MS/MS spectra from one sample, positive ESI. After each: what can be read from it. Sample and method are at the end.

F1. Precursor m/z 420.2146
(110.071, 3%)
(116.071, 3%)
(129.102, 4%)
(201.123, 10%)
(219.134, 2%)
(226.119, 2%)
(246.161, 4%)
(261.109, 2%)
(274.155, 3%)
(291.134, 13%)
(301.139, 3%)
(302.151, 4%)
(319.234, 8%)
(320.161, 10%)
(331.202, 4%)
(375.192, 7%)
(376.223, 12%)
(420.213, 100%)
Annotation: By mass alone: 116.071 C5H10NO2+, 110.071 C5H8N3+. No formula scored well. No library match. Eluted at 99 s.

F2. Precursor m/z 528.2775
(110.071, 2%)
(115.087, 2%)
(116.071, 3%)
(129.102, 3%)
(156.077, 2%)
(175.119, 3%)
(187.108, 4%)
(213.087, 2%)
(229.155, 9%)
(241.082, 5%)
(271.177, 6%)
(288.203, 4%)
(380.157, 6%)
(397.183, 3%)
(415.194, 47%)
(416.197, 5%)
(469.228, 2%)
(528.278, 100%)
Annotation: Ion C22H38N7O8+, likely [M+H]+ of C22H37N7O8; structure open. Estimated probability 0.77. Eluted at 109 s.
Annotated peaks: 528.278 = C22H38N7O8+ precursor; 415.194 = C16H27N6O7+; 397.183 = C16H25N6O6+; 380.157 = C16H22N5O6+; 288.203 = C12H26N5O3+; 271.177 = C12H23N4O3+; 241.082 = C10H13N2O5+; 229.155 = C11H21N2O3+; 187.108 = C8H15N2O3+; 175.119 = C6H15N4O2+; 116.071 = C5H10NO2+; 115.087 = C5H11N2O+; 110.071 = C5H8N3+

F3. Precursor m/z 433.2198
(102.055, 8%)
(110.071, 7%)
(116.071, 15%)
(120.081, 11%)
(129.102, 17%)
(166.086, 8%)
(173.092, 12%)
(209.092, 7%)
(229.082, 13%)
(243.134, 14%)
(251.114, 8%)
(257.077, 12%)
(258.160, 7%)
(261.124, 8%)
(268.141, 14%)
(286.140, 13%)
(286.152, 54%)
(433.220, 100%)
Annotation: Ion C20H29N6O5+, likely [M+H]+ of C20H28N6O5; structure open. This scan alone may not settle the call. Estimated probability 0.81. Eluted at 121 s.
Annotated peaks: 433.220 = C20H29N6O5+ precursor; 286.152 = C11H20N5O4+; 286.140 = C12H20N3O5+; 268.141 = C11H18N5O3+; 261.124 = C14H17N2O3+; 258.160 = C15H20N3O+; 251.114 = C11H15N4O3+; 243.134 = C11H19N2O4+; 229.082 = C9H13N2O5+; 209.092 = C10H13N2O3+; 173.092 = C7H13N2O3+; 166.086 = C9H12NO2+; 116.071 = C5H10NO2+; 110.071 = C5H8N3+; 102.055 = C4H8NO2+

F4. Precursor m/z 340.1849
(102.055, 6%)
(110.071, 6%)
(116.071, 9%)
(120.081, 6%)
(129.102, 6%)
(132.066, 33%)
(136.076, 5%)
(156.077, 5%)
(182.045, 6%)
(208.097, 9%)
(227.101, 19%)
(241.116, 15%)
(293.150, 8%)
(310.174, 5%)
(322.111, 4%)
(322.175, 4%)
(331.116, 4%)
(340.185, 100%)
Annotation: Ion C14H27N3NaO5+, likely [M+Na]+ of C14H27N3O5; structure open. This scan alone may not settle the call. Estimated probability 0.88. Eluted at 113 s.
Annotated peaks: 340.185 = C14H27N3NaO5+ precursor; 322.175 = C14H25N3NaO4+ (H2O lost); 310.174 = C13H25N3NaO4+ (CH2O lost); 241.116 = C9H18N2NaO4+ (C5H9NO lost); 227.101 = C8H16N2NaO4+; 208.097 = C11H14NO3+; 182.045 = C8H8NO4+; 156.077 = C6H10N3O2+; 136.076 = C8H10NO+; 132.066 = C5H10NO3+; 116.071 = C5H10NO2+; 110.071 = C5H8N3+; 102.055 = C4H8NO2+

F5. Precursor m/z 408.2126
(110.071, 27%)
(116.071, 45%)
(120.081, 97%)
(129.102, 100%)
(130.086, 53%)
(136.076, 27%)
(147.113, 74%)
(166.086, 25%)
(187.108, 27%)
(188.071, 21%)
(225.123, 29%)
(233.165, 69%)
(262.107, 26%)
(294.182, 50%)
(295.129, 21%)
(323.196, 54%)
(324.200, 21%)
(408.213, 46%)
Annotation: Ion C20H30N3O6+, likely [M+H]+ of C20H29N3O6; structure open. Class: Carboxylic acids and derivatives. This scan alone may not settle the call. Estimated probability 0.90. Eluted at 121 s.
Annotated peaks: 408.213 = C20H30N3O6+ precursor; 323.196 = C17H27N2O4+ (C3H3NO2 lost); 295.129 = C14H19N2O5+; 294.182 = C15H24N3O3+; 262.107 = C14H16NO4+; 233.165 = C14H21N2O+; 225.123 = C11H17N2O3+; 188.071 = C11H10NO2+; 187.108 = C8H15N2O3+; 166.086 = C9H12NO2+; 147.113 = C6H15N2O2+; 136.076 = C8H10NO+; 130.086 = C6H12NO2+; 116.071 = C5H10NO2+; 110.071 = C5H8N3+

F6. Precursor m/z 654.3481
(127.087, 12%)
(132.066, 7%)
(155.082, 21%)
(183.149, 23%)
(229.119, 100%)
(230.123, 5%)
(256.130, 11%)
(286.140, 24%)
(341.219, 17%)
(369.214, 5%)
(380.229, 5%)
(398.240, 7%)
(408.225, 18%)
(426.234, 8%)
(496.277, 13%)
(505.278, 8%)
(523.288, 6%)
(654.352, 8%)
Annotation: Ion C29H48N7O10+, likely [M+H]+ of C29H47N7O10; structure open. Estimated probability 0.81. Eluted at 116 s.
Annotated peaks: 654.352 = C29H48N7O10+ precursor; 523.288 = C24H39N6O7+; 496.277 = C23H38N5O7+; 408.225 = C19H30N5O5+; 398.240 = C18H32N5O5+; 369.214 = C17H29N4O5+; 341.219 = C16H29N4O4+; 286.140 = C12H20N3O5+; 256.130 = C11H18N3O4+; 229.119 = C10H17N2O4+; 183.149 = C10H19N2O+; 155.082 = C7H11N2O2+; 132.066 = C5H10NO3+; 127.087 = C6H11N2O+

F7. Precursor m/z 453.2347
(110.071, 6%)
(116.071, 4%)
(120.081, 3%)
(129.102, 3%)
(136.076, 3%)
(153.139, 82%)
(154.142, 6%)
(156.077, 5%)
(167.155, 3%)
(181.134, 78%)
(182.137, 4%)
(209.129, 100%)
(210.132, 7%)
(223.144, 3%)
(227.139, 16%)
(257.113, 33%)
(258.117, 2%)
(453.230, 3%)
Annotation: Ion C21H33N4O7+, likely [M+H]+ of C21H32N4O7; structure open. Estimated probability 0.86. Eluted at 112 s.
Annotated peaks: 453.230 = C21H33N4O7+ precursor; 257.113 = C11H17N2O5+; 227.139 = C11H19N2O3+; 209.129 = C11H17N2O2+; 181.134 = C10H17N2O+; 156.077 = C6H10N3O2+; 153.139 = C9H17N2+; 116.071 = C5H10NO2+; 110.071 = C5H8N3+

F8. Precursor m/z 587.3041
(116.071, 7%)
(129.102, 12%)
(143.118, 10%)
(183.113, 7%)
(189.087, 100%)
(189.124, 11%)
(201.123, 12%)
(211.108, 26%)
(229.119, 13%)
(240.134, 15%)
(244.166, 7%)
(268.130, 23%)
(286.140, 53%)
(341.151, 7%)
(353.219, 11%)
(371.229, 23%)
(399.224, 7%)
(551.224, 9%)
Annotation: Candidate ion formulas, none certain: C25H43N6O10+ (93% of fragment height). Top candidate: [M+H]+ of C25H42N6O10. Under C25H43N6O10+: fragments: 399.224 C18H31N4O6+, 353.219 C17H29N4O4+, 286.140 C12H20N3O5+, 268.130 C12H18N3O4+, 244.166 C11H22N3O3+, 240.134 C11H18N3O3+, 229.119 C10H17N2O4+, 211.108 C10H15N2O3+, 201.123 C9H17N2O3+, 189.124 C8H17N2O3+, 189.087 C7H13N2O4+, 183.113 C9H15N2O2+, 143.118 C7H15N2O+, 116.071 C5H10NO2+. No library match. Eluted at 119 s.

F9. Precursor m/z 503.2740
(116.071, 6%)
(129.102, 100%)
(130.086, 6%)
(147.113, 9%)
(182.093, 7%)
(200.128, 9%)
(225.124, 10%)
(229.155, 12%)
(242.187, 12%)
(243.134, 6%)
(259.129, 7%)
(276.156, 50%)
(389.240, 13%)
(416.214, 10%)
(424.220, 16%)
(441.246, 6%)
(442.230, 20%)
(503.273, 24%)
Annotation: Ion C22H39N4O9+, likely [M+H]+ of C22H38N4O9; structure open. Estimated probability 0.86. Eluted at 110 s.
Annotated peaks: 503.273 = C22H39N4O9+ precursor; 442.230 = C21H34N2O8+•; 424.220 = C21H32N2O7+•; 389.240 = C17H33N4O6+; 276.156 = C11H22N3O5+; 259.129 = C11H19N2O5+; 243.134 = C11H19N2O4+; 242.187 = C12H24N3O2+; 229.155 = C11H21N2O3+; 225.124 = C11H17N2O3+; 200.128 = C10H18NO3+; 182.093 = C8H12N3O2+; 147.113 = C6H15N2O2+; 130.086 = C6H12NO2+; 116.071 = C5H10NO2+

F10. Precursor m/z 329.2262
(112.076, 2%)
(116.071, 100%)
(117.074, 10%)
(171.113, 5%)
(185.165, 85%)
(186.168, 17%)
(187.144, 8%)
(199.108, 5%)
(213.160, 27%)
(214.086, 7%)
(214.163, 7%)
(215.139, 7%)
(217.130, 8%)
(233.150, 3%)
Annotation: Ion formula probably C16H30N3O4+. What was isolated is the M+1 isotope of that ion. Estimated probability 0.72. Eluted at 99 s.

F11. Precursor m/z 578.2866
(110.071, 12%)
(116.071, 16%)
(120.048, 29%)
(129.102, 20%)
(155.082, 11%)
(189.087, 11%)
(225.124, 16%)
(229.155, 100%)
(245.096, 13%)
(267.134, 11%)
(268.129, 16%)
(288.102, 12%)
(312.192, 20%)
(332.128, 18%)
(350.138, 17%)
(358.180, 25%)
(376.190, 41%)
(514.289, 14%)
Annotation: Ion formula probably C24H44N5O9S+. Estimated probability 0.59. Eluted at 108 s.
Annotated peaks: 514.289 = C23H40N5O8+ (CH4OS lost); 376.190 = C16H30N3O5S+; 358.180 = C16H28N3O4S+; 350.138 = C13H24N3O6S+; 332.128 = C13H22N3O5S+; 312.192 = C15H26N3O4+; 268.129 = C12H18N3O4+; 267.134 = C13H19N2O4+; 229.155 = C11H21N2O3+; 225.124 = C11H17N2O3+; 189.087 = C7H13N2O4+; 155.082 = C7H11N2O2+; 120.048 = C4H10NOS+; 116.071 = C5H10NO2+; 110.071 = C5H8N3+

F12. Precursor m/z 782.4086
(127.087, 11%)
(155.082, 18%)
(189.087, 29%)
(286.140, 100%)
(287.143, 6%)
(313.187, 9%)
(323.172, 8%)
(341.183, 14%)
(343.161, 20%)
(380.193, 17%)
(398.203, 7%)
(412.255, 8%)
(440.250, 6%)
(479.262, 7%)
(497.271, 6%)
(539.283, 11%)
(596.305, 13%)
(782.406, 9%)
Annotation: By mass alone: 155.082 C7H11N2O2+, 127.087 C6H11N2O+. No formula scored well. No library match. Eluted at 106 s.

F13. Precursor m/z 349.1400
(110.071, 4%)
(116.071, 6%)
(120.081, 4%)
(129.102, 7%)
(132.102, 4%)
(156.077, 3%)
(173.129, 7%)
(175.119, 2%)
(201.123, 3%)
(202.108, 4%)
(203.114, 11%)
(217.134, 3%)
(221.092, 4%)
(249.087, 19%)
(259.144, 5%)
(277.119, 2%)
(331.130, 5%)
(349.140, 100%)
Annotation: Ion formula probably C17H21N2O6+. Estimated probability 0.79. Eluted at 104 s.
Annotated peaks: 349.140 = C17H21N2O6+ precursor; 331.130 = C17H19N2O5+ (H2O lost); 277.119 = C14H17N2O4+ (C3H4O2 lost); 259.144 = C15H19N2O2+ (C2H2O4 lost); 249.087 = C12H13N2O4+; 221.092 = C11H13N2O3+; 217.134 = C13H17N2O+; 202.108 = C9H16NO4+; 201.123 = C9H17N2O3+; 132.102 = C6H14NO2+; 116.071 = C5H10NO2+

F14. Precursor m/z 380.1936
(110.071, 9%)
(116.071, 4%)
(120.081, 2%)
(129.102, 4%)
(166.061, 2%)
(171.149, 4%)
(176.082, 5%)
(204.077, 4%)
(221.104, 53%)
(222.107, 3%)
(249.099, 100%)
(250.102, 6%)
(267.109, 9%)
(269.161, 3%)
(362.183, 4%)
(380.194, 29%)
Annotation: Ion C17H26N5O5+, likely [M+H]+ of C17H25N5O5; structure open. Class: Polypeptides. Estimated probability 0.87. Eluted at 100 s.
Annotated peaks: 380.194 = C17H26N5O5+ precursor; 362.183 = C17H24N5O4+ (H2O lost); 267.109 = C11H15N4O4+; 249.099 = C11H13N4O3+; 221.104 = C10H13N4O2+; 176.082 = C9H10N3O+; 110.071 = C5H8N3+

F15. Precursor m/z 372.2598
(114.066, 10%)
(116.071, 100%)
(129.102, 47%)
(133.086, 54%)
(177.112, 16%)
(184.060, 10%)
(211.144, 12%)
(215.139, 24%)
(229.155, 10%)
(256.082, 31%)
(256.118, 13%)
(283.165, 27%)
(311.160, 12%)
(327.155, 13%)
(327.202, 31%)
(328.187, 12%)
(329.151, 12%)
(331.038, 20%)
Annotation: Mass differences fit C2H7N to 327.202. By mass alone: 133.086 C6H13O3+, 116.071 C5H10NO2+, 114.066 C4H8N3O+. No formula scored well. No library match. Eluted at 119 s.

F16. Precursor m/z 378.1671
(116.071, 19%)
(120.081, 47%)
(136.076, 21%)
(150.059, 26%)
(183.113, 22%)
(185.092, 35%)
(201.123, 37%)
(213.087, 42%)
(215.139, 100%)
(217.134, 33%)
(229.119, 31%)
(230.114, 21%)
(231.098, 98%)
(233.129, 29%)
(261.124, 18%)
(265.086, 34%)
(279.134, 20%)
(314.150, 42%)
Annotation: Tentatively Pro-Asp-Phe, O=C(O)CC(NC(=O)C1CCCN1)C(=O)NC(Cc1ccccc1)C(=O)O or a related isomer (C18H23N3O6, [M+H]+). Estimated probability 0.51. Eluted at 115 s.
Annotated peaks: 314.150 = C17H20N3O3+ (CH2O2 + H2O lost); 279.134 = C14H19N2O4+ (C4H5NO2 lost); 265.086 = C17H13O3+; 261.124 = C14H17N2O3+; 233.129 = C13H17N2O2+; 231.098 = C9H15N2O5+; 230.114 = C9H16N3O4+; 229.119 = C10H17N2O4+; 217.134 = C13H17N2O+; 215.139 = C10H19N2O3+; 213.087 = C9H13N2O4+; 201.123 = C9H17N2O3+; 185.092 = C8H13N2O3+; 183.113 = C9H15N2O2+; 136.076 = C8H10NO+; 116.071 = C5H10NO2+
Ranked candidates for C18H23N3O6 [M+H]+: 0.33 Pro-Asp-Phe, O=C(O)CC(NC(=O)C1CCCN1)C(=O)NC(Cc1ccccc1)C(=O)O; 0.67 not listed

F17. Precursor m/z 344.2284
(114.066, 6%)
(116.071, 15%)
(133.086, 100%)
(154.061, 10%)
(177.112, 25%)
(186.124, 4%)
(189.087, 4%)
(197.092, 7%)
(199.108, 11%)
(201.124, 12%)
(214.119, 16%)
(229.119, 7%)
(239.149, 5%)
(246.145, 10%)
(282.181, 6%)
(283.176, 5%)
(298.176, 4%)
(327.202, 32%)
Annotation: [M+NH4]+ of C14H30O8, probably heptaethylene glycol, OCCOCCOCCOCCOCCOCCOCCO. Class: Organooxygen compounds. Estimated probability 0.77. Eluted at 119 s.
Annotated peaks: 327.202 = C14H31O8+ (NH3 lost); 283.176 = C12H27O7+ (piece *OCCOCCOCCOCCOCCOCCO); 239.149 = C10H23O6+ (piece *OCCOCCOCCOCCOCCO); 177.112 = C8H17O4+ (piece *CCOCCOCCOCCO); 133.086 = C6H13O3+ (piece *CCOCCOCCO)
Ranked candidates for C14H30O8 [M+NH4]+: 0.77 heptaethylene glycol, OCCOCCOCCOCCOCCOCCOCCO; 0.23 not listed

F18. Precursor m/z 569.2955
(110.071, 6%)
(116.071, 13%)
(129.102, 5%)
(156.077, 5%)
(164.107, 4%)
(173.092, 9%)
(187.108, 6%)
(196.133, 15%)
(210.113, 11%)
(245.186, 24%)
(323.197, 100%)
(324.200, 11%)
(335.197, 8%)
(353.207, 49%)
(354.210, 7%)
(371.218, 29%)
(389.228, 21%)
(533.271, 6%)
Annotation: By mass alone: 173.092 C7H13N2O3+, 156.077 C6H10N3O2+, 116.071 C5H10NO2+, 110.071 C5H8N3+. No formula scored well. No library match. Eluted at 112 s.

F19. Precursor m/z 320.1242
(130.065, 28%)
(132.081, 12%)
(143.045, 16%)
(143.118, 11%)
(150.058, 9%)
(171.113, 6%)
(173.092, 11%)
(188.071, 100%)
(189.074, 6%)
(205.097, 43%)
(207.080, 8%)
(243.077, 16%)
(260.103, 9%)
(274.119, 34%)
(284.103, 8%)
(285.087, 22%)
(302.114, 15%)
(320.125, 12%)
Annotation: Tentatively aspartyltryptophan, NC(CC(=O)O)C(=O)NC(Cc1c[nH]c2ccccc12)C(=O)O or a related isomer (C15H17N3O5, [M+H]+). Class: Carboxylic acids and derivatives. Estimated probability 0.54. Eluted at 109 s.
Annotated peaks: 320.125 = C15H18N3O5+ precursor; 302.114 = C15H16N3O4+ (H2O lost); 285.087 = C15H13N2O4+ (H2O + NH3 lost); 284.103 = C15H14N3O3+ (2 H2O lost); 274.119 = C14H16N3O3+ (CH2O2 lost); 260.103 = C13H14N3O3+ (C2H4O2 lost); 243.077 = C13H11N2O3+ (C2H7NO2 lost); 205.097 = C11H13N2O2+; 188.071 = C11H10NO2+; 173.092 = C7H13N2O3+; 143.045 = C5H7N2O3+; 132.081 = C9H10N+; 130.065 = C9H8N+
Ranked candidates for C15H17N3O5 [M+H]+: 0.54 aspartyltryptophan, NC(CC(=O)O)C(=O)NC(Cc1c[nH]c2ccccc12)C(=O)O; 0.04 NC(CC(=O)NC(Cc1c[nH]c2ccccc12)C(=O)O)C(=O)O; 0.42 not listed

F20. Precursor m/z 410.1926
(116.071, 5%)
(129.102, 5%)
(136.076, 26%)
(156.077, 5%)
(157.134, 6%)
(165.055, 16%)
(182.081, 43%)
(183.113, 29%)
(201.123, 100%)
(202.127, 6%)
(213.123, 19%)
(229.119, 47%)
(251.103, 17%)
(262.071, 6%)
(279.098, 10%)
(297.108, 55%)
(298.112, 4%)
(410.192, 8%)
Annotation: Tentatively Ile-Asp-Tyr, CCC(C)C(N)C(=O)NC(CC(=O)O)C(=O)NC(Cc1ccc(O)cc1)C(=O)O or a related isomer (C19H27N3O7, [M+H]+). Class: Polypeptides. Estimated probability 0.51. Eluted at 115 s.
Annotated peaks: 410.192 = C19H28N3O7+ precursor; 297.108 = C13H17N2O6+; 279.098 = C13H15N2O5+; 262.071 = C13H12NO5+; 251.103 = C12H15N2O4+; 229.119 = C10H17N2O4+; 213.123 = C10H17N2O3+; 201.123 = C9H17N2O3+; 183.113 = C9H15N2O2+; 182.081 = C9H12NO3+; 165.055 = C9H9O3+; 157.134 = C8H17N2O+; 156.077 = C6H10N3O2+; 136.076 = C8H10NO+; 116.071 = C5H10NO2+

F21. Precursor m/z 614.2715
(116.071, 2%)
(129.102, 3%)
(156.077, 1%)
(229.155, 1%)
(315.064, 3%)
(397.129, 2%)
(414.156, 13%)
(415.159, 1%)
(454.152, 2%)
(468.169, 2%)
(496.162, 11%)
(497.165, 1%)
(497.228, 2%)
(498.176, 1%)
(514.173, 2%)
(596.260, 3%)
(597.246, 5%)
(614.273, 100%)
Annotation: Mass differences fit NH3 to 597.246, H2O to 596.260. Candidate ion formulas, none certain: C31H40N3O10+ (92% of fragment height). Under C31H40N3O10+: peaks explained: 597.246 C31H37N2O10+, 596.260 C31H38N3O9+, 514.173 C26H28NO10+, 498.176 C26H28NO9+, 497.228 C27H33N2O7+, 496.162 C26H26NO9+, 414.156 C22H24NO7+, 397.129 C22H21O7+, 229.155 C11H21N2O3+, 156.077 C6H10N3O2+, 116.071 C5H10NO2+. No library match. Eluted at 104 s.

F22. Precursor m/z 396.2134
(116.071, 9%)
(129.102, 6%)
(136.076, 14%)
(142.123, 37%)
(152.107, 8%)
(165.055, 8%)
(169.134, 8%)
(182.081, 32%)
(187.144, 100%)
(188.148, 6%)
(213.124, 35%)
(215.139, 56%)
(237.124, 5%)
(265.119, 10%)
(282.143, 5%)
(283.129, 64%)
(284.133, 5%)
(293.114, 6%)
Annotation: Tentatively Ile-Thr-Tyr, CCC(C)C(N)C(=O)NC(C(=O)NC(Cc1ccc(O)cc1)C(=O)O)C(C)O or a related isomer (C19H29N3O6, [M+H]+). Estimated probability 0.51. Eluted at 116 s.
Annotated peaks: 293.114 = C14H17N2O5+; 283.129 = C13H19N2O5+; 265.119 = C13H17N2O4+; 237.124 = C12H17N2O3+; 215.139 = C10H19N2O3+; 213.124 = C10H17N2O3+; 187.144 = C9H19N2O2+; 182.081 = C9H12NO3+; 169.134 = C9H17N2O+; 165.055 = C9H9O3+; 152.107 = C9H14NO+; 142.123 = C8H16NO+; 136.076 = C8H10NO+; 116.071 = C5H10NO2+

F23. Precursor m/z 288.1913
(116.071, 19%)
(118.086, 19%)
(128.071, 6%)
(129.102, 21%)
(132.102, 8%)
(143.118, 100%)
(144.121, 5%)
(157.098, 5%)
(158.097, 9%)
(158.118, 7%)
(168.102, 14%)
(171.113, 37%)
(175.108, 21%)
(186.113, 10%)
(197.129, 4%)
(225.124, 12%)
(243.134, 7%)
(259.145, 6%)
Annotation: Ion C13H26N3O4+, likely [M+H]+ of C13H25N3O4; structure open. This scan alone may not settle the call. Estimated probability 0.83. Eluted at 111 s.
Annotated peaks: 243.134 = C11H19N2O4+ (C2H7N lost); 225.124 = C11H17N2O3+ (C2H9NO lost); 197.129 = C10H17N2O2+ (C3H9NO2 lost); 186.113 = C9H16NO3+; 175.108 = C7H15N2O3+; 171.113 = C8H15N2O2+; 168.102 = C9H14NO2+; 158.118 = C8H16NO2+; 158.097 = C11H12N+; 157.098 = C7H13N2O2+; 143.118 = C7H15N2O+; 132.102 = C6H14NO2+; 128.071 = C6H10NO2+; 118.086 = C5H12NO2+; 116.071 = C5H10NO2+

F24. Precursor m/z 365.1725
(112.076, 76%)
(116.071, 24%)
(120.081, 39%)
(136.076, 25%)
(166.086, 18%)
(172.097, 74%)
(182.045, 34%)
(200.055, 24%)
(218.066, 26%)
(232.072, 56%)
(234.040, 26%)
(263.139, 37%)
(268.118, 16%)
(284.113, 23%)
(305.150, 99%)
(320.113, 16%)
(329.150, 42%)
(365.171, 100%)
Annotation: Ion formula probably C18H25N2O6+. Estimated probability 0.77. Eluted at 122 s.
Annotated peaks: 365.171 = C18H25N2O6+ precursor; 329.150 = C18H21N2O4+ (2 H2O lost); 320.113 = C16H18NO6+ (C2H7N lost); 305.150 = C16H21N2O4+ (C2H4O2 lost); 284.113 = C13H18NO6+ (C5H7N lost); 268.118 = C13H18NO5+ (C5H7NO lost); 263.139 = C14H19N2O3+; 234.040 = C11H8NO5+; 218.066 = C8H12NO6+; 200.055 = C8H10NO5+; 182.045 = C8H8NO4+; 172.097 = C8H14NO3+; 166.086 = C9H12NO2+; 136.076 = C8H10NO+; 116.071 = C5H10NO2+; 112.076 = C6H10NO+

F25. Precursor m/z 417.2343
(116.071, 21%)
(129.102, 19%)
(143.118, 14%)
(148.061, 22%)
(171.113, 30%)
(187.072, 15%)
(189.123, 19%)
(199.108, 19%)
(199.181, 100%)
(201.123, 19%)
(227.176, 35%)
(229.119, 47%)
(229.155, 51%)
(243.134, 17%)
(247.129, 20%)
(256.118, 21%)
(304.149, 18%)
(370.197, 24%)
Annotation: Ion formula probably C18H33N4O7+. Estimated probability 0.79. Eluted at 100 s.
Annotated peaks: 370.197 = C17H28N3O6+ (CH5NO lost); 256.118 = C12H18NO5+; 247.129 = C10H19N2O5+; 243.134 = C11H19N2O4+; 229.155 = C11H21N2O3+; 229.119 = C10H17N2O4+; 227.176 = C12H23N2O2+; 201.123 = C9H17N2O3+; 199.181 = C11H23N2O+; 199.108 = C9H15N2O3+; 189.123 = C8H17N2O3+; 187.072 = C7H11N2O4+; 171.113 = C8H15N2O2+; 148.061 = C5H10NO4+; 143.118 = C7H15N2O+; 116.071 = C5H10NO2+

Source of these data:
Organism: Streptomyces sp. YR375
Acquired on: Q Exactive
Strain: Streptomyces sp. YR375
Method: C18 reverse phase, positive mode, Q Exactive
Extract: methanol-water (1:1)
Material: culture supernatant
Medium: R2A
Dataset: Populus trees 153 microbial isolates
